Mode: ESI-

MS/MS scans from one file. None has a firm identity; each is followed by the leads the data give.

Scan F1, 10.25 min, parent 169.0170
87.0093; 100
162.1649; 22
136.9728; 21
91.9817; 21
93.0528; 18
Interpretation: Ranked ion formulas (unconfirmed): C4H9O5S- 0.27.

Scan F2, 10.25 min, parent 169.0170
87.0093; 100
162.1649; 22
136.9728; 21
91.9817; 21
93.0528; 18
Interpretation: Ranked ion formulas (unconfirmed): C4H9O5S- 0.27.

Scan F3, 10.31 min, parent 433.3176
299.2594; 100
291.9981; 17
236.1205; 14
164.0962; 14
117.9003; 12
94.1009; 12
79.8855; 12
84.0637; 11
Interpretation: Ranked ion formulas (unconfirmed): C23H45O7- 0.15.

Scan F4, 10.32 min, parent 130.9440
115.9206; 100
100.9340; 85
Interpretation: Likely inorganic or metal-containing ion. Estimated probability 0.80.

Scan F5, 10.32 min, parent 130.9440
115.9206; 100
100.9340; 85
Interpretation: Likely inorganic or metal-containing ion. Estimated probability 0.80.

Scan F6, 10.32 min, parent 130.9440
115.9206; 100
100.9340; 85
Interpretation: Likely inorganic or metal-containing ion. Estimated probability 0.80.

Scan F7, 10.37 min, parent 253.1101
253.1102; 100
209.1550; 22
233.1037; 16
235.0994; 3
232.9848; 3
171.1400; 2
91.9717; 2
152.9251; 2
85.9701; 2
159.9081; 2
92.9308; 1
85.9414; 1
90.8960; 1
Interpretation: Precursor loses H2O to 235.0994, HF to 233.1037.

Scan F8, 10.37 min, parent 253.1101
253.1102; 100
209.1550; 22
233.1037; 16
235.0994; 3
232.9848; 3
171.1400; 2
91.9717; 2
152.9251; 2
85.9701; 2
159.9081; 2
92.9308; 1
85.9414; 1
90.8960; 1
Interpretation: Precursor loses H2O to 235.0994, HF to 233.1037.

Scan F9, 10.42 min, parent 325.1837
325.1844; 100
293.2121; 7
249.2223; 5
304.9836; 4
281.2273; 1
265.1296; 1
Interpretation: Ion C18H29O3S-, likely [M-H]- of C18H30O3S; structure open. Estimated probability 0.70.
Peak formulas, by exact mass: 249.2223: C17H29O- (loss of CO2S) | 293.2121: C18H29O3- (loss of S) | 325.1844: C18H29O3S- precursor

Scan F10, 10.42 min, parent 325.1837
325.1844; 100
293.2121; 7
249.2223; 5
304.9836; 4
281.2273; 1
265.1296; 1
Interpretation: Ion C18H29O3S-, likely [M-H]- of C18H30O3S; structure open. Estimated probability 0.70.
Peak formulas, by exact mass: 249.2223: C17H29O- (loss of CO2S) | 293.2121: C18H29O3- (loss of S) | 325.1844: C18H29O3S- precursor

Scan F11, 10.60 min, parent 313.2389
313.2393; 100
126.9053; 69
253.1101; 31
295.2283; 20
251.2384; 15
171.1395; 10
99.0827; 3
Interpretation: Precursor loses H2O to 295.2283.

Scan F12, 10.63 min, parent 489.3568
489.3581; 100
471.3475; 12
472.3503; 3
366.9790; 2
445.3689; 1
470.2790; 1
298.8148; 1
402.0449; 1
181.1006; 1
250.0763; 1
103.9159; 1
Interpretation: Ion C30H49O5-, likely [M-H]- of C30H50O5; structure open. Estimated probability 0.85.
Peak formulas, by exact mass: 445.3689: C29H49O3- (loss of CO2) | 471.3475: C30H47O4- (loss of H2O) | 489.3581: C30H49O5- precursor

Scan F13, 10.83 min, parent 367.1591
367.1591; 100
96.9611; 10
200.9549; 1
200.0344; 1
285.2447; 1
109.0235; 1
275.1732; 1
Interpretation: Ion formula probably C19H27O5S-.

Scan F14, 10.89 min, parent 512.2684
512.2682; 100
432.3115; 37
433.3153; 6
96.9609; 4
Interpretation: [M-H]- of C26H43NO7S, probably Sulfoglycolithocholic acid, CC(CCC(=O)NCC(=O)O)C1CCC2C3CCC4CC(OS(=O)(=O)O)CCC4(C)C3CCC12C. Class: Steroids and steroid derivatives. Estimated probability 0.89.
Peak formulas, by exact mass: 96.9609: HO4S- hydrogen sulfate | 432.3115: C26H42NO4- (loss of SO3) | 512.2682: C26H42NO7S- precursor
Chance of each structure for C26H43NO7S [M-H]-: Sulfoglycolithocholic acid, CC(CCC(=O)NCC(=O)O)C1CCC2C3CCC4CC(OS(=O)(=O)O)CCC4(C)C3CCC12C (89%) | other (11%)

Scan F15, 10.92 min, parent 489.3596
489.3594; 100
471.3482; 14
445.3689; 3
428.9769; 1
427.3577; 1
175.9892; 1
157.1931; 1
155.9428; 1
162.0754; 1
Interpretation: Ion C30H49O5-, likely [M-H]- of C30H50O5; structure open. Estimated probability 0.80.
Peak formulas, by exact mass: 427.3577: C29H47O2- (loss of CH2O3) | 445.3689: C29H49O3- (loss of CO2) | 471.3482: C30H47O4- (loss of H2O) | 489.3594: C30H49O5- precursor
Chance of each structure for C30H50O5 [M-H]-: Alisol A, CC(CC(O)C(O)C(C)(C)O)C1=C2CC(O)C3C4(C)CCC(=O)C(C)(C)C4CCC3(C)C2(C)CC1 (12%) | other (88%)

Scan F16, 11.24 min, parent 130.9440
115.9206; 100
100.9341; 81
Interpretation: Likely inorganic or metal-containing ion. Estimated probability 0.80.

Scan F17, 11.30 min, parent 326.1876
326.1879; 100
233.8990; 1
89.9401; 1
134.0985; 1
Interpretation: Ion formula probably C18H29O3S-. What was isolated is the M+1 isotope of that ion.

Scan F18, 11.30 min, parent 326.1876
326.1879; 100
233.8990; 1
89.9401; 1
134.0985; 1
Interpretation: Ion formula probably C18H29O3S-. What was isolated is the M+1 isotope of that ion.

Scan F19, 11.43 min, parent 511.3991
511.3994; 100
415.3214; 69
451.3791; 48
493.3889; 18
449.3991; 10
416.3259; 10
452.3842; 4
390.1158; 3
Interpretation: Ion formula probably C30H55O6-. Estimated probability 0.87.
Peak formulas, by exact mass: 415.3214: C27H43O3- (loss of C3H12O3) | 449.3991: C29H53O3- (loss of CH2O3) | 451.3791: C28H51O4- (loss of C2H4O2) | 493.3889: C30H53O5- (loss of H2O) | 511.3994: C30H55O6- precursor

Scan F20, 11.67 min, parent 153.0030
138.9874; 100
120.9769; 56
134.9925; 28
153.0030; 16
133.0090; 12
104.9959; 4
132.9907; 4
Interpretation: Likely inorganic or metal-containing ion. Estimated probability 0.80.

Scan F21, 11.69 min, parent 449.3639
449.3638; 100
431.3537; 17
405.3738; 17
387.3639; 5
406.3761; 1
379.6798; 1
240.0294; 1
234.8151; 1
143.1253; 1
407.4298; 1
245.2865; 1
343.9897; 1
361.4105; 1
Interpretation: Precursor loses H2O to 431.3537, CO2 to 405.3738. Ranked ion formulas (unconfirmed): C28H49O4- 0.94. Top candidate: [M-H]- of C28H50O4. Under C28H49O4-: peaks explained: 431.3537 C28H47O3-, 405.3738 C27H49O2-, 387.3639 C27H47O-.

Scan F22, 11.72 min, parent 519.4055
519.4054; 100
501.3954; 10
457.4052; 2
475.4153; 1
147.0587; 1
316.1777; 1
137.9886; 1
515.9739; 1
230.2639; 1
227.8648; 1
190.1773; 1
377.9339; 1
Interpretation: Ion C32H55O5-, likely [M-H]- of C32H56O5; structure open. Estimated probability 0.86.
Peak formulas, by exact mass: 457.4052: C31H53O2- (loss of CH2O3) | 475.4153: C31H55O3- (loss of CO2) | 501.3954: C32H53O4- (loss of H2O) | 519.4054: C32H55O5- precursor

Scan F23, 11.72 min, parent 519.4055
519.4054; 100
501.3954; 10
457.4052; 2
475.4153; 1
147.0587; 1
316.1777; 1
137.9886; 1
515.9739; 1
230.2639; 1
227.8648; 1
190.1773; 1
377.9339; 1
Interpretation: Ion C32H55O5-, likely [M-H]- of C32H56O5; structure open. Estimated probability 0.86.
Peak formulas, by exact mass: 457.4052: C31H53O2- (loss of CH2O3) | 475.4153: C31H55O3- (loss of CO2) | 501.3954: C32H53O4- (loss of H2O) | 519.4054: C32H55O5- precursor

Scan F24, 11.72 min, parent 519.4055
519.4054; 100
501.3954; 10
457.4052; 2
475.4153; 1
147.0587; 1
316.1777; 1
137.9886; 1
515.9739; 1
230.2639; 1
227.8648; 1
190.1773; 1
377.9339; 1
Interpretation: Ion C32H55O5-, likely [M-H]- of C32H56O5; structure open. Estimated probability 0.86.
Peak formulas, by exact mass: 457.4052: C31H53O2- (loss of CH2O3) | 475.4153: C31H55O3- (loss of CO2) | 501.3954: C32H53O4- (loss of H2O) | 519.4054: C32H55O5- precursor

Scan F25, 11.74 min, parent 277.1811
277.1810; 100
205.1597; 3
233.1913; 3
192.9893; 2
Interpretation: Ion C17H25O3-, likely [M-H]- of C17H26O3; structure open. Estimated probability 0.90.
Peak formulas, by exact mass: 205.1597: C14H21O- (loss of C3H4O2) | 233.1913: C16H25O- (loss of CO2) | 277.1810: C17H25O3- precursor
